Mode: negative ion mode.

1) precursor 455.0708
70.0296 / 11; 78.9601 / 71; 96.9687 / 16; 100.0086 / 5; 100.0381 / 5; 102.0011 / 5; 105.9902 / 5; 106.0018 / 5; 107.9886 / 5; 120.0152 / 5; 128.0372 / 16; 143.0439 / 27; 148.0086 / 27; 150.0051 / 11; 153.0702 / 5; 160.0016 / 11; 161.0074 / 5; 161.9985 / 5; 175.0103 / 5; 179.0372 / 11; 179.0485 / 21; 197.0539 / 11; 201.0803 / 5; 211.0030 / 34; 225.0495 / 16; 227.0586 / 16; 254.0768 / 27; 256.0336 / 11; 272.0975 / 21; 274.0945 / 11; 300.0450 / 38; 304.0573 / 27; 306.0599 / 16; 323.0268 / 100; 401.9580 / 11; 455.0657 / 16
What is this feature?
Mass differences fit C5H8O4 to 323.0268. Assigned ions: 304.0573 C11H15NO7P-, 179.0485 C6H12O4P-, 96.9687 H2O4P-. Likely formula C14H21N2O13P ([M-H]-, ion C14H20N2O13P-). RT 460 s.
Possible structures for C14H21N2O13P [M-H]- (probability): O=c1ccn(C2OC(COP(=O)(O)OC3OCC(O)C(O)C3O)C(O)C2O)c(=O)[nH]1: 10%; other: 90%

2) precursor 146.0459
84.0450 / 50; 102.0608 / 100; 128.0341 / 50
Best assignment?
Mass differences fit H2O to 128.0341. Tentative composition C5H8NO4-. Possibly formed in the source. RT 464 s.

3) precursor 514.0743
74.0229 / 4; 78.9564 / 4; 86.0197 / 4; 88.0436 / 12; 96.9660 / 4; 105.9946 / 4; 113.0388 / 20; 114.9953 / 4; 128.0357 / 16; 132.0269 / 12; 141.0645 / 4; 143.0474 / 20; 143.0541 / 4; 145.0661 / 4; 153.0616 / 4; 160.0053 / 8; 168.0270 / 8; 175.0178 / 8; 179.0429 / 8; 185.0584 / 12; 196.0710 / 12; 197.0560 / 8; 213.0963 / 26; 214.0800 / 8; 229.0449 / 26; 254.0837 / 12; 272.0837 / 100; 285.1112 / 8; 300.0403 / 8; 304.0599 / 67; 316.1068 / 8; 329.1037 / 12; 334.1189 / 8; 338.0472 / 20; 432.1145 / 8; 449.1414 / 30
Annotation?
Low-mass fragments fit 128.0357 C5H6NO3-, 113.0388 C9H5-. RT 466 s.

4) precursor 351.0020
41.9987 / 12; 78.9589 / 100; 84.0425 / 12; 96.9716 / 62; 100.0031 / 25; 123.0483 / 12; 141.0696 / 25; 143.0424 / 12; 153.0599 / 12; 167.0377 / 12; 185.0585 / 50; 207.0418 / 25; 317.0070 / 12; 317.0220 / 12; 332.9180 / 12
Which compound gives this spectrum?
Likely formula C8H15N2O8PS ([M+Na-2H]-, ion C8H13N2NaO8PS-). Likely class: Carboxylic acids and derivatives. Another ion of the same compound would help confirm this. RT 469 s.

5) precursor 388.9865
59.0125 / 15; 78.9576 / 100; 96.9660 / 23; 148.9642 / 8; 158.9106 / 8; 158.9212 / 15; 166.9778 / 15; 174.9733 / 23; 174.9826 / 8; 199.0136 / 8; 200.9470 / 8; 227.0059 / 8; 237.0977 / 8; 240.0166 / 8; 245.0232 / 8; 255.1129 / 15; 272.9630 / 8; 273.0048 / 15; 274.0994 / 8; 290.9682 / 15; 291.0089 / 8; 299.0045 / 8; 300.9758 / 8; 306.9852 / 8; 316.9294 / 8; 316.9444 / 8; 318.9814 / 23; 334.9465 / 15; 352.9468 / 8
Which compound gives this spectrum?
Reads as inorganic or metal-containing ion. RT 469 s.

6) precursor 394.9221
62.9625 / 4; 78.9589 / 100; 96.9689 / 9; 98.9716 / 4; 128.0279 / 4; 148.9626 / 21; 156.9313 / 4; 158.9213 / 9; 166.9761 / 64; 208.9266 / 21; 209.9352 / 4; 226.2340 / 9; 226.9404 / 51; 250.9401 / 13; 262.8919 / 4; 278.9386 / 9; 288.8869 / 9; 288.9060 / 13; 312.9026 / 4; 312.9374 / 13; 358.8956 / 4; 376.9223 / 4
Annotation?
Reads as inorganic or metal-containing ion. RT 471 s.

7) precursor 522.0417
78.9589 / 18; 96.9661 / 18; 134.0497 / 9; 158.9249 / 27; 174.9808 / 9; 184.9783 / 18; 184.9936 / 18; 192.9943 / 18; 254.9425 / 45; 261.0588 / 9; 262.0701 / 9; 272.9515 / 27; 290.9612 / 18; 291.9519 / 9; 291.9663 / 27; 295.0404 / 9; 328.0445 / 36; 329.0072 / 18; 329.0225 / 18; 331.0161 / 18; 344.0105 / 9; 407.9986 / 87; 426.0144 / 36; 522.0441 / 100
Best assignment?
The ion is C15H18N5O12P2-. Likely class: Purine nucleotides. This scan alone may not settle the call. RT 471 s.

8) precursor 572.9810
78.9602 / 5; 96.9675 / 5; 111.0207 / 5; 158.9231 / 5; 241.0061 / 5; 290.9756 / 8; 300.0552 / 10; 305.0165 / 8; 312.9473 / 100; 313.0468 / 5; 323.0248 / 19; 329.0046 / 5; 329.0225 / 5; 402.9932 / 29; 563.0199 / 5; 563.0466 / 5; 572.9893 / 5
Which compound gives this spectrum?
Likely formula C11H23O19P3 ([M+Na-2H]-, ion C11H21NaO19P3-). Likely class: Organooxygen compounds. Another ion of the same compound would help confirm this. The spectrum may be mixed. RT 471 s.

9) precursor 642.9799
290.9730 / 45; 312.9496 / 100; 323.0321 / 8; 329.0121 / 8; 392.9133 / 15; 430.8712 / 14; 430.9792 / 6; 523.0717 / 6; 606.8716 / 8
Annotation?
Reads as inorganic or metal-containing ion. RT 472 s.

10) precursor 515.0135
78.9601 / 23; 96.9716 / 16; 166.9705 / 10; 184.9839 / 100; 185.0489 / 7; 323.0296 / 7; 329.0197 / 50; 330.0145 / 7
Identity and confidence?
Reads as inorganic or metal-containing ion. RT 473 s.

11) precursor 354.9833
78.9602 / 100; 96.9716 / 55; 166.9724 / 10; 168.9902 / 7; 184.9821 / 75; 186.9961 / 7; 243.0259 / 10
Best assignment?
The ion is C6H13O13P2-. Another ion of the same compound would help confirm this. Some main peaks are unassigned, so the spectrum may be mixed. RT 474 s.

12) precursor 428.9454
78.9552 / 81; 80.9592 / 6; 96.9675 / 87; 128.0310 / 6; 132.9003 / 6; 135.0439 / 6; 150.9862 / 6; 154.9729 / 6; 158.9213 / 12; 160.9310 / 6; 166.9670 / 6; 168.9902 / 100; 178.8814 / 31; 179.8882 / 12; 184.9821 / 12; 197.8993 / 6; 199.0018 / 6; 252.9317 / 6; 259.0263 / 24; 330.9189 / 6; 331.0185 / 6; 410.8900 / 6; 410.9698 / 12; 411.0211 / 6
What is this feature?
Reads as inorganic or metal-containing ion. RT 474 s.

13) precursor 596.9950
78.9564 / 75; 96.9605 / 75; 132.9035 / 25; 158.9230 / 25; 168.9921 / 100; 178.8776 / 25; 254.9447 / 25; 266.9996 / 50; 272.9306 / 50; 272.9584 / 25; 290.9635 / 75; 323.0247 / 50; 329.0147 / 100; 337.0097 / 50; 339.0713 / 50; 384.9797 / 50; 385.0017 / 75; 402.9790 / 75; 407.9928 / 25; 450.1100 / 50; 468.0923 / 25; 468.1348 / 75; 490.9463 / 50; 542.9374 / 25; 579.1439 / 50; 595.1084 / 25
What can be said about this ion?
Tentative composition C14H20N2O18P3-. Another ion of the same compound would help confirm this. RT 474 s.

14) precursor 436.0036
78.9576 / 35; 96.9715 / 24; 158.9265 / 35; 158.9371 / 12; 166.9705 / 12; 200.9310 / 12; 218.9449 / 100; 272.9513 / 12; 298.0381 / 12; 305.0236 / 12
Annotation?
Reads as inorganic or metal-containing ion. RT 475 s.

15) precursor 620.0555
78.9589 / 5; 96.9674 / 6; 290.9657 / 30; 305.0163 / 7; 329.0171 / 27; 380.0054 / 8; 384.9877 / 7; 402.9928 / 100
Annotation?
[M-H]- of C17H25N3O18P2; best candidate, uncertain: CC(=O)NC1C(OP(=O)(O)OP(=O)(O)OCC2OC(n3ccc(=O)[nH]c3=O)C(O)C2O)OC(C(=O)O)C(O)C1O. This scan alone may not settle the call. RT 475 s.
Possible structures for C17H25N3O18P2 [M-H]- (probability): CC(=O)NC1C(OP(=O)(O)OP(=O)(O)OCC2OC(n3ccc(=O)[nH]c3=O)C(O)C2O)OC(C(=O)O)C(O)C1O: 58%; CC(=O)NC1C(O)OC(C(=O)OP(=O)(O)OP(=O)(O)OCC2OC(n3ccc(=O)[nH]c3=O)C(O)C2O)C(O)C1O: 6%; COP(=O)(OC1OC(n2ccc(=O)[nH]c2=O)C(O)C1O)OP(=O)(O)OC(=O)C1OC(O)C(NC(C)=O)C(O)C1O: 3%; other: 33%

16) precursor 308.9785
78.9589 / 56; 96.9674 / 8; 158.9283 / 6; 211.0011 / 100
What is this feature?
Mass differences fit H3PO4 to 211.0011. Fragment formulas: 211.0011 C5H8O7P-, 78.9589 O3P-. Likely Ribulose 1,5-bisphosphate, O=C(COP(=O)(O)O)C(O)C(O)COP(=O)(O)O or a close isomer (C5H12O11P2, [M-H]-). RT 475 s.
Possible structures for C5H12O11P2 [M-H]- (probability): Ribulose 1,5-bisphosphate, O=C(COP(=O)(O)O)C(O)C(O)COP(=O)(O)O: 15%; Ribose 1,5-bisphosphate, O=P(O)(O)OCC1OC(OP(=O)(O)O)C(O)C1O: 12%; O=P(O)(O)OP(=O)(O)OCC1OC(O)C(O)C1O: 6%; ribose 1-diphosphate, O=P(O)(O)OP(=O)(O)OC1OC(CO)C(O)C1O: 5%; other: 62%

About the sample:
Organism or sample type: Homo sapiens
Instrument: ABI Sciex 6600 TripleTOF
Material: Cultured cells
Genotype: circLARP2 knockout
Strain: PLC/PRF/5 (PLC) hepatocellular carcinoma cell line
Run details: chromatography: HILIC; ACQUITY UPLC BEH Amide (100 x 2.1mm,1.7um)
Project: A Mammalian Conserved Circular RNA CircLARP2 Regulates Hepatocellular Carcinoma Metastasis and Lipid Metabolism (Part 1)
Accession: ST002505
